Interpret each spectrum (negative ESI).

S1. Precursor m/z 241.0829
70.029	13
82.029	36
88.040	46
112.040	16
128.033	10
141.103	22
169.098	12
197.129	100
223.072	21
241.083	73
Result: Best ion formula, uncertain: C10H13N2O5-. This scan alone may not settle the call. Estimated probability 0.74. The spectrum may be mixed. Elutes at 110 s. Collision energy 57.
Fragment ions: 241.083 C10H13N2O5- (precursor); 223.072 C10H11N2O4- (H2O lost); 169.098 C8H13N2O2- (C2O3 lost); 141.103 C7H13N2O- (C3O4 lost); 128.033 C5H6NO3-; 112.040 C5H6NO2-; 88.040 C3H6NO2-; 82.029 C4H4NO-; 70.029 C3H4NO-

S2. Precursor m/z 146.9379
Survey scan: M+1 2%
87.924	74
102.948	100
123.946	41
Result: Likely iron adduct ion: FeC2H3O4-. Estimated probability 0.96. Elutes at 112 s. Collision energy 57.

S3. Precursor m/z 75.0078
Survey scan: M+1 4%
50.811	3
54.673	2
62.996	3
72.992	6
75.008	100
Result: Composition C2H3O3-; not identified further. This scan alone may not settle the call. Elutes at 115 s. Collision energy 57.

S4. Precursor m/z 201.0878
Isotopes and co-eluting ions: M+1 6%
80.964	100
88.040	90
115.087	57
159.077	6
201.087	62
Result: Composition C8H13N2O4-; not identified further. Likely class: Carboxylic acids and derivatives. Estimated probability 1.00. Elutes at 118 s. Collision energy 57.
Fragment ions: 201.087 C8H13N2O4- (precursor); 159.077 C6H11N2O3- (C2H2O lost); 115.087 C5H11N2O- (C3H2O3 lost); 88.040 C3H6NO2-

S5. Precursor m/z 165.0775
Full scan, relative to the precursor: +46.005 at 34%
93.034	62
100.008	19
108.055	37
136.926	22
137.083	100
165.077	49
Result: Best ion formula, uncertain: C7H9N4O-. Estimated probability 0.62. Elutes at 110 s. Collision energy 57.
Fragment ions: 165.077 C7H9N4O- (precursor); 137.083 C6H9N4- (CO lost); 108.055 C5H6N3- (C2H3NO lost)
Candidates for C7H10N4O [M-H]-, with the chance of each: 4-amino-5-formamidomethyl-2-methylpyrimidine, Cc1ncc(CNC=O)c(N)n1 14%; not listed 86%

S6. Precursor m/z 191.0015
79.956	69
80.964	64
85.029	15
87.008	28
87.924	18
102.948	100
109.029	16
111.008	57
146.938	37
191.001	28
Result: Best ion formula, uncertain: C6H7O5S-. Estimated probability 0.80. The spectrum may be mixed. Elutes at 113 s. Collision energy 57.
Fragment ions: 191.001 C6H7O5S- (precursor); 111.008 C5H3O3- (CH4O2S lost); 109.029 C6H5O2- (H2O3S lost); 87.008 C3H3O3-; 85.029 C4H5O2-; 80.964 HO3S-

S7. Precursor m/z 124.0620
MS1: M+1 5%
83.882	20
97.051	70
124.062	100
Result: Best ion formula, uncertain: C4H6N5-. This scan alone may not settle the call. Estimated probability 0.84. Elutes at 114 s. Collision energy 57.

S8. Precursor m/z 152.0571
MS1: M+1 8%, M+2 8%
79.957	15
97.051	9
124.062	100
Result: Best ion formula, uncertain: C5H6N5O-. Estimated probability 0.60. Elutes at 113 s. Collision energy 57.

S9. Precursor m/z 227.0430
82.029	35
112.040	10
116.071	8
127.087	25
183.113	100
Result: Best ion formula, uncertain: C7H7N4O5-. Another ion of the same compound would help confirm this. The spectrum may be mixed. Elutes at 116 s. Collision energy 57.

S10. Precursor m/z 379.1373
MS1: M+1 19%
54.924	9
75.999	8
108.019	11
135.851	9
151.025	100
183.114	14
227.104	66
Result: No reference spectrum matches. No formula scored well. Elutes at 115 s. Collision energy 57.

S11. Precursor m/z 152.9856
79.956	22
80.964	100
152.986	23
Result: Tentatively 3-Sulfopropanoic acid, O=C(O)CCS(=O)(=O)O (C3H6O5S, [M-H]-). Likely class: Organic sulfonic acids and derivatives. Estimated probability 0.58. Elutes at 117 s. Collision energy 57.
Fragment ions: 152.986 C3H5O5S- (precursor); 80.964 HO3S- (C3H4O2 lost)
Candidates for C3H6O5S [M-H]-, with the chance of each: 3-Sulfopropanoic acid, O=C(O)CCS(=O)(=O)O 58%; 3-hydroxy-2-oxopropane-1-sulfonic acid, O=C(CO)CS(=O)(=O)O 5%; not listed 37%

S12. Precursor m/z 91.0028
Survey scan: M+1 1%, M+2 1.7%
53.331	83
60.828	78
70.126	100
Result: Reads as inorganic or metal-containing ion. This scan alone may not settle the call. Estimated probability 0.78. Elutes at 116 s. Collision energy 57.

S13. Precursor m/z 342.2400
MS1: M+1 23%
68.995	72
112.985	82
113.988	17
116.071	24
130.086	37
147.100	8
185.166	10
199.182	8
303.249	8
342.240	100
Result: Likely formula C17H33N3O4 ([M-H]-, ion C17H32N3O4-). Some main peaks are unassigned, so the spectrum may be mixed. Elutes at 118 s. Collision energy 57.

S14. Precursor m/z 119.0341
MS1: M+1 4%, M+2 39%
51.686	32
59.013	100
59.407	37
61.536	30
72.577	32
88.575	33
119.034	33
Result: Composition C4H7O4-; not identified further. This scan alone may not settle the call. Some main peaks are unassigned, so the spectrum may be mixed. Elutes at 108 s. Collision energy 57.

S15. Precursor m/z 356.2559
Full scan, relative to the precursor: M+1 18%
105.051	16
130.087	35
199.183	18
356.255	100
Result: [M-H]- of C18H35N3O4; a weak lead is Ile-Ile-Leu, CCC(C)C(N)C(=O)NC(C(=O)NC(CC(C)C)C(=O)O)C(C)CC or something close to it. This scan alone may not settle the call. Estimated probability 0.50. Elutes at 113 s. Collision energy 57.
Fragment ions: 356.255 C18H34N3O4- (precursor); 130.087 C6H12NO2-

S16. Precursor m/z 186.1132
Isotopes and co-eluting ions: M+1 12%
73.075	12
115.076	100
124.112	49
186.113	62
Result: Likely formula C9H17NO3 ([M-H]-, ion C9H16NO3-). Estimated probability 0.82. Elutes at 110 s. Collision energy 57.
Fragment ions: 186.113 C9H16NO3- (precursor); 124.112 C8H14N- (CH2O3 lost); 115.076 C6H11O2- (C3H5NO lost)

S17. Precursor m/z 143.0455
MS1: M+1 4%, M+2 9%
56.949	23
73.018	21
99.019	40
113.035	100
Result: Likely formula C5H8N2O3 ([M-H]-, ion C5H7N2O3-). Estimated probability 0.78. Elutes at 109 s. Collision energy 57.
Fragment ions: 113.035 C4H5N2O2- (CH2O lost); 99.019 C3H3N2O2- (C2H4O lost)
Candidates for C5H8N2O3 [M-H]-, with the chance of each: 3-(hydroxymethyl)piperazine-2,5-dione, O=C1CNC(=O)C(CO)N1 28%; 5-(hydroxymethyl)-1-methylimidazolidine-2,4-dione, CN1C(=O)NC(=O)C1CO 3%; not listed 69%

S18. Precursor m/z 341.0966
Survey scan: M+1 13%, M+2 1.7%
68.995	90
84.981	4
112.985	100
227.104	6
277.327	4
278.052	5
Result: [M+CF3COO]- of C10H16N2O4; a weak lead is Pyroglutamylvaline, CC(C)C(NC(=O)C1CCC(=O)N1)C(=O)O or something close to it. Likely class: Carboxylic acids and derivatives. Another ion of the same compound would help confirm this. Estimated probability 0.57. Elutes at 117 s. Collision energy 57.
Fragment ions: 112.985 C2F3O2-; 68.995 CF3-

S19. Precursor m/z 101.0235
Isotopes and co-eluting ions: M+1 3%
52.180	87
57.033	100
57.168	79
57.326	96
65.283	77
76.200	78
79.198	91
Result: Composition C4H5O3-; not identified further. This scan alone may not settle the call. Some main peaks are unassigned, so the spectrum may be mixed. Elutes at 112 s. Collision energy 57.

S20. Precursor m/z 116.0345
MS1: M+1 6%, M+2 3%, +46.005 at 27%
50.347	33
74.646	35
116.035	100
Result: Composition C4H6NO3-; not identified further. This scan alone may not settle the call. Elutes at 107 s. Collision energy 57.

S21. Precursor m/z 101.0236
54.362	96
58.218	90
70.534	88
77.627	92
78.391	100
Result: Best ion formula, uncertain: C4H5O3-. This scan alone may not settle the call. Some main peaks are unassigned, so the spectrum may be mixed. Elutes at 118 s. Collision energy 57.

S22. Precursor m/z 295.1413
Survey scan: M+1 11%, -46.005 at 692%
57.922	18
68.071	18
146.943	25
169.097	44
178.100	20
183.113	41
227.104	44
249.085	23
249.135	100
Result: Best ion formula, uncertain: C13H19N4O4-. Estimated probability 0.52. Elutes at 119 s. Collision energy 57.
Fragment ions: 249.135 C12H17N4O2- (CH2O2 lost); 249.085 C12H13N2O4- (CH6N2 lost); 227.104 C10H15N2O4- (C3H4N2 lost); 183.113 C9H15N2O2-; 169.097 C8H13N2O2-

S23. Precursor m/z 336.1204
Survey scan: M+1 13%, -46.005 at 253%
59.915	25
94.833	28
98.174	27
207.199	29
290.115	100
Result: Best ion formula, uncertain: C15H18N3O6-. This scan alone may not settle the call. Some main peaks are unassigned, so the spectrum may be mixed. Elutes at 114 s. Collision energy 57.

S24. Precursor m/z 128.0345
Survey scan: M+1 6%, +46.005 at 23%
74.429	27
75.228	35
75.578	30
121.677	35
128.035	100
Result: Composition C5H6NO3-; not identified further. This scan alone may not settle the call. Some main peaks are unassigned, so the spectrum may be mixed. Elutes at 110 s. Collision energy 57.

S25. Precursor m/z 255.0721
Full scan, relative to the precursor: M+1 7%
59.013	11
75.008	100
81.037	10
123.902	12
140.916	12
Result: Best ion formula, uncertain: C8H15O9-. Estimated probability 0.80. Elutes at 119 s. Collision energy 57.
Fragment ions: 75.008 C2H3O3-; 59.013 C2H3O2-
Candidates for C8H16O9 [M-H]-, with the chance of each: 2-[(2R,3S,4R,5R)-1,2,3,4,5,6-hexahydroxyhexoxy]acetic acid, O=C(O)COC(O)C(O)C(O)C(O)C(O)CO 6%; 2,3,4,5,6,7,8-heptahydroxyoctanoic acid, O=C(O)C(O)C(O)C(O)C(O)C(O)C(O)CO 3%; O=C(CO)OC(O)C(O)C(O)C(O)C(O)CO 3%; not listed 88%

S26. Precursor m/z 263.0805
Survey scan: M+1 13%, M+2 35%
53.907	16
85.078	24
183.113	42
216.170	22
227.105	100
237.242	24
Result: Composition C10H16ClN2O4-; not identified further. Another ion of the same compound would help confirm this. Elutes at 117 s. Collision energy 57.

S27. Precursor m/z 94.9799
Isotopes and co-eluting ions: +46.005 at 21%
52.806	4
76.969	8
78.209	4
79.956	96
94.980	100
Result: Likely Methanesulfonic acid, CS(=O)(=O)O (CH4O3S, [M-H]-). This scan alone may not settle the call. Estimated probability 0.76. Elutes at 119 s. Collision energy 57.
Fragment ions: 94.980 CH3O3S- (precursor); 76.969 CHO2S- (H2O lost)
Candidates for CH4O3S [M-H]-, with the chance of each: Methanesulfonic acid, CS(=O)(=O)O 76%; not listed 24%

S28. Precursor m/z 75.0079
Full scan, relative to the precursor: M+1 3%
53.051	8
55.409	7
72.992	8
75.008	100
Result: Composition C2H3O3-; not identified further. This scan alone may not settle the call. Elutes at 110 s. Collision energy 57.

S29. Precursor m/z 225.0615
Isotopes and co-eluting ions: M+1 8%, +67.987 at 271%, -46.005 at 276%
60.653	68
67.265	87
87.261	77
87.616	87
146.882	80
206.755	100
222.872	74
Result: Best ion formula, uncertain: C7H13O8-. Some main peaks are unassigned, so the spectrum may be mixed. Elutes at 118 s. Collision energy 57.

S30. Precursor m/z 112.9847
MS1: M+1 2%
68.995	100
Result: Likely Trifluoroacetic acid, O=C(O)C(F)(F)F (C2HF3O2, [M-H]-). Likely class: Carboxylic acids and derivatives. This scan alone may not settle the call. Estimated probability 0.77. Elutes at 107 s. Collision energy 57.
Fragment ions: 68.995 CF3- (CO2 lost)
Candidates for C2HF3O2 [M-H]-, with the chance of each: Trifluoroacetic acid, O=C(O)C(F)(F)F 77%; not listed 23%

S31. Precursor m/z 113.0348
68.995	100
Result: Composition C4H5N2O2-; not identified further. May be an in-source fragment. Some main peaks are unassigned, so the spectrum may be mixed. The spectrum may be mixed. Elutes at 109 s. Collision energy 57.

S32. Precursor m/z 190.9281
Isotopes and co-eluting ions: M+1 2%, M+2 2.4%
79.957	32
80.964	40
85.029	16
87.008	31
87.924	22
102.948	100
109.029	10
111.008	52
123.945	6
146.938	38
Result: Reads as inorganic or metal-containing ion. Estimated probability 0.80. Elutes at 112 s. Collision energy 57.

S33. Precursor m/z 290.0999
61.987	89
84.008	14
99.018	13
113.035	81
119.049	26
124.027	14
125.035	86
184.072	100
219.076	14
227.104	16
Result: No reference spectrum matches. Formula candidates: C10H16N3O7- (95% of fragment height). The spectrum may be mixed. Elutes at 115 s. Collision energy 57.

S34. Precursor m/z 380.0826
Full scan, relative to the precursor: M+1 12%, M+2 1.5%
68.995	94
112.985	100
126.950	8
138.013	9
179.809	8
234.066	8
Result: Likely Adenosine, Nc1ncnc2c1ncn2C1OC(CO)C(O)C1O (C10H13N5O4, [M+CF3COO]-). Another ion of the same compound would help confirm this. Estimated probability 0.73. Elutes at 108 s. Collision energy 57.
Fragment ions: 112.985 C2F3O2-; 68.995 CF3-

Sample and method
Instrument: Thermo Q Exactive HF hybrid Orbitrap
Material: bacterial growth medium
Dose: 20 µM
Medium: Brain Heart Infusion
Run type: medium control
Sample metadata: sample source: bacterial growth media; factor: Flumazenil
Data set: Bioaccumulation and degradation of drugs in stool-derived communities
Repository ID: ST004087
